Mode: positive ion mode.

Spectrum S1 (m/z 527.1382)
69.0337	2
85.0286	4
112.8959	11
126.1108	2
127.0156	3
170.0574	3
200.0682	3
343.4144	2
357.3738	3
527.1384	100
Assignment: Ion formula probably C18H32KO15+. Another ion of the same compound would help confirm this. tR 0.3 min.

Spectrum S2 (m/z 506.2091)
69.0338	14 C4H5O+
81.0337	20 C5H5O+
85.0285	29 C4H5O2+
93.0547	18 C3H9O3+
99.0441	14 C5H7O2+
109.0286	28 C6H5O2+
127.0392	100 C6H7O3+
129.0549	20 C6H9O3+
199.0606	17 C9H11O5+
255.1075	15 C9H19O8+
Assignment: Ion formula probably C18H36NO15+. Confidence 0.78. tR 0.3 min.

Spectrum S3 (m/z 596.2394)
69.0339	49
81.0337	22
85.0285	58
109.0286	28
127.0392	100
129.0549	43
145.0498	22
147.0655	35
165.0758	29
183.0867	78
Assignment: Small ions: 165.0758 C6H13O5+, 147.0655 C6H11O4+, 145.0498 C6H9O4+, 129.0549 C6H9O3+, 127.0392 C6H7O3+, 109.0286 C6H5O2+, 85.0285 C4H5O2+, 81.0337 C5H5O+, 69.0339 C4H5O+. Candidate ion formulas, none certain: C34H34N3O7+, score 0.19. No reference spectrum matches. tR 0.3 min.
